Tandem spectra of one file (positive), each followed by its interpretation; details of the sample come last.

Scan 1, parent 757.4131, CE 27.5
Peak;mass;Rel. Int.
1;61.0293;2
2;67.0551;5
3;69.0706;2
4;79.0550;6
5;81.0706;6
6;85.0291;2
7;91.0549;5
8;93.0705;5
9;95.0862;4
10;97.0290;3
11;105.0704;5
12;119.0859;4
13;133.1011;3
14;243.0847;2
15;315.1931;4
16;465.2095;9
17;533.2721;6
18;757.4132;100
Fragments with one fitting formula: 105.0704 C8H9+, 93.0705 C7H9+, 81.0706 C6H9+.

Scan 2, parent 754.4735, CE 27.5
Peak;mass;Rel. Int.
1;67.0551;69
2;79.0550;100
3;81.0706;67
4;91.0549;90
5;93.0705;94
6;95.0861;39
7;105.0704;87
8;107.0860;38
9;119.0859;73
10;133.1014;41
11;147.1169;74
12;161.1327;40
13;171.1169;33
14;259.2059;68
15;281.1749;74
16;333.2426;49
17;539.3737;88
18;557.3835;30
Fragments with one fitting formula: 105.0704 C8H9+, 93.0705 C7H9+, 91.0549 C7H7+. Commonly read as 91.0549 (benzyl or tropylium), though other structures fit.

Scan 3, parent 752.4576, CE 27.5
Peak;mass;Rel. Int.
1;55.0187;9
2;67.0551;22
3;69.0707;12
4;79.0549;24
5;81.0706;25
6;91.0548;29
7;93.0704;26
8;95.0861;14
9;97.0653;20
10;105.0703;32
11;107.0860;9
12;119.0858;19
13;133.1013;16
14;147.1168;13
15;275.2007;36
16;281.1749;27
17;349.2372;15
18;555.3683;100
Main product ions: 555.3683 C34H51O6+, 275.2007 C18H27O2+, 105.0703 C8H9+. Ion formula probably C40H66NO12+.

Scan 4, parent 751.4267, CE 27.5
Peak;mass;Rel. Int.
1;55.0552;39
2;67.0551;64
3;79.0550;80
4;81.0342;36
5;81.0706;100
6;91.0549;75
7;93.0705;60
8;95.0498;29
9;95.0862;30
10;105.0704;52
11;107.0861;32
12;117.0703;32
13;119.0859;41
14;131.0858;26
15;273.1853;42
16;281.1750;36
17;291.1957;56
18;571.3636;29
Losses from the precursor: C6H12O6 to 571.3636. Fragment formulas: 91.0549 C7H7+, 81.0706 C6H9+, 79.0550 C6H7+. Ion formula probably C40H63O13+.

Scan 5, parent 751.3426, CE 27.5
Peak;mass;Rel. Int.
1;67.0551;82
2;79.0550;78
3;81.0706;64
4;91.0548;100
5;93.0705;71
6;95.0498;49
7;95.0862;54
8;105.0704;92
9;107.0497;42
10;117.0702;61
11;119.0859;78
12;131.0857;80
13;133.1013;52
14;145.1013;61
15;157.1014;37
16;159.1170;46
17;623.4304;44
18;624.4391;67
Fragments with one fitting formula: 131.0857 C10H11+, 105.0704 C8H9+, 91.0548 C7H7+. Commonly read as 91.0548 (benzyl or tropylium), though other structures fit.

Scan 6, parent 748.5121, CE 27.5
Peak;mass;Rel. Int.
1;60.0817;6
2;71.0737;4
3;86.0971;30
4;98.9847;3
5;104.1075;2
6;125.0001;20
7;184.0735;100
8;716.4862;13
Losses from the precursor: CH4O to 716.4862. Fragment formulas: 716.4862 C38H71NO9P+, 184.0735 C5H15NO4P+, 125.0001 C2H6O4P+, 86.0971 C5H12N+. Ion formula probably C39H75NO10P+.

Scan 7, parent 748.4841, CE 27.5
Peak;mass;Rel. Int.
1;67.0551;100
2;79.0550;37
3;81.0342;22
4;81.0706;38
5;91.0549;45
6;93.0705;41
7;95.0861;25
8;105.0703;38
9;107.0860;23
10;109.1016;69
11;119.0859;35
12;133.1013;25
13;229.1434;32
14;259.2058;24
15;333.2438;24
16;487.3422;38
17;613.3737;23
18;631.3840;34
Ion formula probably C38H70NO13+.

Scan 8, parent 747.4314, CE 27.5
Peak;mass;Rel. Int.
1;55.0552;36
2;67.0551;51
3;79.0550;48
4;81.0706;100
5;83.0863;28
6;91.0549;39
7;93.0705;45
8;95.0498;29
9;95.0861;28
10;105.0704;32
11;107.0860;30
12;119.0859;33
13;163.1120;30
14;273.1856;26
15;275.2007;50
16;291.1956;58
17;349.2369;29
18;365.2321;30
Assigned ions: 291.1956 C18H27O3+, 81.0706 C6H9+, 67.0551 C5H7+. Ion formula probably C41H63O12+.

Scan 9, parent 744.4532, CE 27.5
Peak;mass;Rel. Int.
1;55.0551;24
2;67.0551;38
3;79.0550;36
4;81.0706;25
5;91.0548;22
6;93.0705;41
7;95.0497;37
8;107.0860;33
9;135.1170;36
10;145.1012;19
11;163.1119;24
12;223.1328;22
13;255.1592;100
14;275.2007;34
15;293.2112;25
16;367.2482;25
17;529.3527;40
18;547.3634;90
Fragment formulas: 547.3634 C32H51O7+, 255.1592 C14H23O4+, 95.0497 C6H7O+, 93.0705 C7H9+, 79.0550 C6H7+, 67.0551 C5H7+. Ion formula probably C38H66NO13+.

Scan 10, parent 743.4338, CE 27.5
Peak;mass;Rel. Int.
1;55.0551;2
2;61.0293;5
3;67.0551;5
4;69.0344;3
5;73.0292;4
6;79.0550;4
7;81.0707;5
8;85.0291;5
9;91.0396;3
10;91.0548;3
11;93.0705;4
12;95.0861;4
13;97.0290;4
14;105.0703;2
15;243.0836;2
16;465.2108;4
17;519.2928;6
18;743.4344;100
Fragments with one fitting formula: 97.0290 C5H5O2+, 93.0705 C7H9+, 85.0291 C4H5O2+.

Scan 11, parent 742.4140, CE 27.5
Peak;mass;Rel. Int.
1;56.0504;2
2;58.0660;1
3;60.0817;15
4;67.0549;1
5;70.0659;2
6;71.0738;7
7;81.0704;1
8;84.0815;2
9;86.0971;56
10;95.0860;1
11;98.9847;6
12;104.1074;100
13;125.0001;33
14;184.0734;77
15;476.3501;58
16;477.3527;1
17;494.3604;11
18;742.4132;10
Ranked ion formulas (unconfirmed): C34H65NO14P+ (76% of fragment height); C39H61NNaO11+ (78% of fragment height). Assuming C34H65NO14P+: fragments: 476.3501 C25H51NO5P+, 184.0734 C5H15NO4P+, 125.0001 C2H6O4P+, 104.1074 C5H14NO+, 86.0971 C5H12N+, 60.0817 C3H10N+.

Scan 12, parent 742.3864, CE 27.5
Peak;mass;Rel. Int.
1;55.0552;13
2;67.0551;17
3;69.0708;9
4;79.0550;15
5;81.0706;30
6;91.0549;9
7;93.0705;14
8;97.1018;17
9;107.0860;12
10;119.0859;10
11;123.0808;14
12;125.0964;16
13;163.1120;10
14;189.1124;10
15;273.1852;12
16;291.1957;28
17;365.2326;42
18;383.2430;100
Peaks explained: 383.2430 C21H35O6+, 365.2326 C21H33O5+. Ion C33H60NO17+, likely [M+NH4]+ of C33H56O17; structure open.

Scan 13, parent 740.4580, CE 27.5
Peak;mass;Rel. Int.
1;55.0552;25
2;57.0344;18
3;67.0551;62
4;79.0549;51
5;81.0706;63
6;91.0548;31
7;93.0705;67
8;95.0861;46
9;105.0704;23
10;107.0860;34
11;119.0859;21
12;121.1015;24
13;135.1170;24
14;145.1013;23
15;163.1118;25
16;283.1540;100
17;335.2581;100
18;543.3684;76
Fragments: 543.3684 C33H51O6+, 335.2581 C21H35O3+, 283.1540 C15H23O5+, 93.0705 C7H9+. Ion formula probably C39H66NO12+.

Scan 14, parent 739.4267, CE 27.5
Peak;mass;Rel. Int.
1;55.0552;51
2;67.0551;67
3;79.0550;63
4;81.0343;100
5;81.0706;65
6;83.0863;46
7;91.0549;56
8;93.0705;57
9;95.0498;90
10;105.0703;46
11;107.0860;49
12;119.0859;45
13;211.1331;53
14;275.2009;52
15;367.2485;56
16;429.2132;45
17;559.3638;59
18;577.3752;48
Losses from the precursor: C6H10O5 to 577.3752, C6H12O6 to 559.3638. Peaks explained: 95.0498 C6H7O+, 81.0343 C5H5O+, 67.0551 C5H7+. Ion formula probably C39H63O13+.

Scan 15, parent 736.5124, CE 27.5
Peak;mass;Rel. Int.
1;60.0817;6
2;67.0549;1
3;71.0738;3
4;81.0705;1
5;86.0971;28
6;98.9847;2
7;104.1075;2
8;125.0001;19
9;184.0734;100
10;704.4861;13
Losses from the precursor: CH4O to 704.4861. Main product ions: 184.0734 C5H15NO4P+, 86.0971 C5H12N+. A weak lead: PC 30:1;O2, C38H74NO10P, [M+H]+.

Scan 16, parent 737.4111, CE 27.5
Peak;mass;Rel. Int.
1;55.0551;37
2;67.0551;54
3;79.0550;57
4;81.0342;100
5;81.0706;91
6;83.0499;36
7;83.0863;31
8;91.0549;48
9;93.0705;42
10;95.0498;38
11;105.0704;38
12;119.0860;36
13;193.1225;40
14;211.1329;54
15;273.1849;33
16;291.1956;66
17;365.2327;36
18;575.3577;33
Losses from the precursor: C6H10O5 to 575.3577. Fragment formulas: 291.1956 C18H27O3+, 211.1329 C12H19O3+, 81.0706 C6H9+, 81.0342 C5H5O+, 79.0550 C6H7+, 67.0551 C5H7+. Ion formula probably C39H61O13+.

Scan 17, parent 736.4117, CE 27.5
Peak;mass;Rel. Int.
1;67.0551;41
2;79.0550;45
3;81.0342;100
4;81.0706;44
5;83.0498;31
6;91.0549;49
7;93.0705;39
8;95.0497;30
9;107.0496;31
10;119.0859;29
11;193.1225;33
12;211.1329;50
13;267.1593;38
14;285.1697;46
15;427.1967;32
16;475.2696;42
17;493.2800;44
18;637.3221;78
Fragments with one fitting formula: 91.0549 C7H7+, 81.0706 C6H9+, 81.0342 C5H5O+. Commonly read as 91.0549 (benzyl or tropylium), though other structures fit.

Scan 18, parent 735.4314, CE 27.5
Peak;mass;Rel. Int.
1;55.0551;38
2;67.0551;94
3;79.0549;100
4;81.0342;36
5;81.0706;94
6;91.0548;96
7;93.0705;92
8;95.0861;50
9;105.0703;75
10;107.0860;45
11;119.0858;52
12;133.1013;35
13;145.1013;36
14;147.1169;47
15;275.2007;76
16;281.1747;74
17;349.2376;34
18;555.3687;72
Losses from the precursor: C6H12O6 to 555.3687. Fragments with one fitting formula: 91.0548 C7H7+, 81.0706 C6H9+, 79.0549 C6H7+. Commonly read as 91.0548 (benzyl or tropylium), though other structures fit.

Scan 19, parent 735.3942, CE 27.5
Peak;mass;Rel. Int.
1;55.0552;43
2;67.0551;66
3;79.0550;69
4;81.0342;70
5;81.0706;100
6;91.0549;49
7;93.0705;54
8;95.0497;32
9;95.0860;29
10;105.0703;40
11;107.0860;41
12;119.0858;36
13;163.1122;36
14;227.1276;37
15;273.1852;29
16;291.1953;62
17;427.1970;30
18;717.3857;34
Losses from the precursor: H2O to 717.3857. Ranked ion formulas (unconfirmed): C39H59O13+ (89% of fragment height). The first would be C39H58O13 as [M+H]+. Assuming C39H59O13+: fragment formulas: 81.0706 C6H9+, 81.0342 C5H5O+, 79.0550 C6H7+, 67.0551 C5H7+. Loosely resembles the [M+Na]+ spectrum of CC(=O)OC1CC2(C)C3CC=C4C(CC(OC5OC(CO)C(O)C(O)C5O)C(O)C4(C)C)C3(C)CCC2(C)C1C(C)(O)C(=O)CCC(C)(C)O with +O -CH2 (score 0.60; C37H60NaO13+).

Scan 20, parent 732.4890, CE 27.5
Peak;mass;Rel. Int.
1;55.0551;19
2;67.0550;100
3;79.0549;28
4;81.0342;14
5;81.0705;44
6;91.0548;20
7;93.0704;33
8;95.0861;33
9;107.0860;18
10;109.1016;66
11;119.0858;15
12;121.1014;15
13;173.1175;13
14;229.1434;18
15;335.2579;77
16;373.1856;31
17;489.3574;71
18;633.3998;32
Fragments: 335.2579 C21H35O3+, 109.1016 C8H13+, 95.0861 C7H11+, 93.0704 C7H9+, 81.0705 C6H9+, 67.0550 C5H7+. Ion formula probably C38H70NO12+.

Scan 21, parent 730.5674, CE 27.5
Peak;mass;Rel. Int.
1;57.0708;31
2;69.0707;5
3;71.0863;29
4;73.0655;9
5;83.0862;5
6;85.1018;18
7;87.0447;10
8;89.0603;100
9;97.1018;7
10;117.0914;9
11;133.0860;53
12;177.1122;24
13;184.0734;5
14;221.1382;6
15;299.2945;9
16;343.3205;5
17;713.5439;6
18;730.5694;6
Assigned ions: 133.0860 C6H13O3+, 89.0603 C4H9O2+. Ion formula probably C37H80NO12+.
Structure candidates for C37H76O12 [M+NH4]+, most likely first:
- CCCCCCCCCCCCCCCOCCOCCOCCOCCOCCOCCOCCOCCOCCOCCOCCO: 50%
- none of these: 50%

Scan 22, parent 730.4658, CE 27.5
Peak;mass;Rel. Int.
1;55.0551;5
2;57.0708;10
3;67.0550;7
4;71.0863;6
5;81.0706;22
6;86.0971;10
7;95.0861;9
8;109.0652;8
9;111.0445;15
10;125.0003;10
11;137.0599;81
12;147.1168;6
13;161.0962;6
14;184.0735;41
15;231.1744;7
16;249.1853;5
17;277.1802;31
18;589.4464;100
Losses from the precursor: C2H8NO4P to 589.4464. Peaks explained: 589.4464 C36H61O6+, 184.0735 C5H15NO4P+, 137.0599 C8H9O2+. Ion formula probably C38H69NO10P+.

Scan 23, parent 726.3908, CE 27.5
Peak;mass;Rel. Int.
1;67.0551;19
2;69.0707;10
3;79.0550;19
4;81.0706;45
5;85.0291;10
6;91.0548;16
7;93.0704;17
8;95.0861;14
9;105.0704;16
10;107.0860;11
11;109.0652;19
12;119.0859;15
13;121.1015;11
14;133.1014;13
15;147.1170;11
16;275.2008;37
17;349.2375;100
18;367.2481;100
Ranked ion formulas (unconfirmed): C33H60NO16+ (87% of fragment height). The first would be C33H56O16 as [M+NH4]+. Assuming C33H60NO16+: fragment formulas: 367.2481 C21H35O5+, 349.2375 C21H33O4+, 275.2008 C18H27O2+, 81.0706 C6H9+, 79.0550 C6H7+, 67.0551 C5H7+.

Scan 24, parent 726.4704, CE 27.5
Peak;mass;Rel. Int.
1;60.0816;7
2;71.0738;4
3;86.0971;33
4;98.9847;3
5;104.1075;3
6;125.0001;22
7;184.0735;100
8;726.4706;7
Ranked ion formulas (unconfirmed): C39H69NO9P+ (84% of fragment height). The first would be C39H68NO9P as [M+H]+. Assuming C39H69NO9P+: peaks explained: 184.0735 C5H15NO4P+, 125.0001 C2H6O4P+, 86.0971 C5H12N+, 60.0816 C3H10N+.

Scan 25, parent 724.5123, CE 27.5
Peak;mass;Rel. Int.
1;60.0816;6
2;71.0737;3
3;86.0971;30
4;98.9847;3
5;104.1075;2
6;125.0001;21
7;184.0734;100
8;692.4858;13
Ranked ion formulas (unconfirmed): C37H75NO10P+ (86% of fragment height); C42H71NNaO7+ (86% of fragment height). Assuming C37H75NO10P+: assigned ions: 692.4858 C36H71NO9P+, 184.0734 C5H15NO4P+, 125.0001 C2H6O4P+, 86.0971 C5H12N+.

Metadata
Species named by the depositors: Begonia cucullata
MS platform: Q Exactive
Project: Reference metabolome of Begonia cucullata, several tissues, redundant spectra removed
